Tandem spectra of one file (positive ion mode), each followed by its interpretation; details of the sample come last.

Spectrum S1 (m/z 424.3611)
57.070 37 C4H9+ | 69.070 19 C5H9+ | 71.086 27 C5H11+ | 81.069 11 C6H9+ | 83.086 12 | 85.100 18 C6H13+ | 89.059 100 | 93.066 13 | 95.084 14 C7H11+ | 107.086 18 | 109.097 14 | 121.099 12 | 123.115 13 | 133.085 70 | 159.113 14 | 177.112 9 | 195.123 16 C8H19O5+ | 239.146 41 C10H23O6+ loss of C12H27N
Tentatively Laureth-5, CCCCCCCCCCCCOCCOCCOCCOCCOCCO or a related isomer (C22H46O6, [M+NH4]+). It comes off at 49.1 min.
Candidates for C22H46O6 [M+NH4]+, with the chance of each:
- Laureth-5, CCCCCCCCCCCCOCCOCCOCCOCCOCCO (43%)
- not listed (57%)

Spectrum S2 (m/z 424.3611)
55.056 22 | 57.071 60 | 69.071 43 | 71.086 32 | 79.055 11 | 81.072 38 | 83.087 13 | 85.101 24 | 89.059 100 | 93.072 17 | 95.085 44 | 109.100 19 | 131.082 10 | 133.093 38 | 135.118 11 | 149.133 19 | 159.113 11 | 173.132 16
Best ion formula, uncertain: C22H50NO6+. The call may need more than this one scan. It comes off at 49.1 min.

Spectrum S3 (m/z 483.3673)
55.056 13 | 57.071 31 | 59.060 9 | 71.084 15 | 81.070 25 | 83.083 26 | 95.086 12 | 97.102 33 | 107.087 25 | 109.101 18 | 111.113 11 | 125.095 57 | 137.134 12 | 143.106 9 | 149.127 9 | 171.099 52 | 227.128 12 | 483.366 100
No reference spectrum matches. Formula: undetermined. By mass alone: 109.101 C8H13+, 95.086 C7H11+, 81.070 C6H9+, 71.084 C5H11+, 59.060 C2H7N2+, 57.071 C4H9+. It comes off at 49.1 min.

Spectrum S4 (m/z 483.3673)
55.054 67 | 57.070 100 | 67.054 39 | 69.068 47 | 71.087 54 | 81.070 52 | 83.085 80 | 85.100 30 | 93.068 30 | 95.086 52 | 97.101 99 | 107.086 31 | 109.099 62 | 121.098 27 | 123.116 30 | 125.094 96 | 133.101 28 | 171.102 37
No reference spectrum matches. Formula: undetermined. By mass alone: 133.101 C10H13+, 123.116 C9H15+, 97.101 C7H13+, 95.086 C7H11+, 85.100 C6H13+, 83.085 C6H11+, 81.070 C6H9+, 67.054 C5H7+, 57.070 C4H9+, 55.054 C4H7+. It comes off at 49.2 min.

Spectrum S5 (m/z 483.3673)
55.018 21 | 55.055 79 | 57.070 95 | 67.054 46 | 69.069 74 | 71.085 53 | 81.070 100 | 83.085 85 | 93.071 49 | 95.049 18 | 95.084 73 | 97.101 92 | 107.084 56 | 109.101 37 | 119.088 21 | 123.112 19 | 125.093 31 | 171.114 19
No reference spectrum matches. Formula: undetermined. By mass alone: 109.101 C8H13+, 97.101 C7H13+, 83.085 C6H11+, 81.070 C6H9+, 71.085 C5H11+, 69.069 C5H9+, 67.054 C5H7+, 57.070 C4H9+, 55.055 C4H7+, 55.018 C3H3O+. It comes off at 49.2 min.

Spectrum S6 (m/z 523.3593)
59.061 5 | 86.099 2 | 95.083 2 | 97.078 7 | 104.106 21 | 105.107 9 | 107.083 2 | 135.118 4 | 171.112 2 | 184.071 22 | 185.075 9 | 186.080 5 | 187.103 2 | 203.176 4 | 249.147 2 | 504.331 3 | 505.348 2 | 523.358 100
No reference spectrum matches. Formula: undetermined. By mass alone: 104.106 C5H14NO+, 59.061 C2H7N2+. Possible markers: 104.106 (choline). It comes off at 49.2 min.

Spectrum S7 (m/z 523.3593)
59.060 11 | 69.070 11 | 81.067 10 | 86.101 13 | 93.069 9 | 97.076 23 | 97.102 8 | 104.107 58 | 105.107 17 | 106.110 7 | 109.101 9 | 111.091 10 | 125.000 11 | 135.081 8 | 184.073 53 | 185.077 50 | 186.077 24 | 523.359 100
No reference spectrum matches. Formula: undetermined. By mass alone: 135.081 C9H11O+, 111.091 C6H11N2+, 109.101 C8H13+, 104.107 C5H14NO+, 97.102 C7H13+, 97.076 C5H9N2+, 93.069 C7H9+, 69.070 C5H9+, 59.060 C2H7N2+. Possible markers: 104.107 (choline). It comes off at 49.2 min.

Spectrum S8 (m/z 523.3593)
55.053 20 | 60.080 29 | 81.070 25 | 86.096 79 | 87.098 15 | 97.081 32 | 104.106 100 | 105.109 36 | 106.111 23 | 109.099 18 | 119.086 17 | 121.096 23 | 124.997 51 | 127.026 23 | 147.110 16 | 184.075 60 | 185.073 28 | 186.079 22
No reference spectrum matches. Formula: undetermined. By mass alone: 121.096 C4H13N2O2+, 119.086 C9H11+, 104.106 C5H14NO+, 86.096 C5H12N+, 81.070 C6H9+, 60.080 C3H10N+, 55.053 C4H7+. Possible markers: 104.106 (choline). It comes off at 49.2 min.

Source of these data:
Organism: Sarcandra hainanensis
Acquired on: 6520B Q-TOF LC/MS
Material: plant extract
Study: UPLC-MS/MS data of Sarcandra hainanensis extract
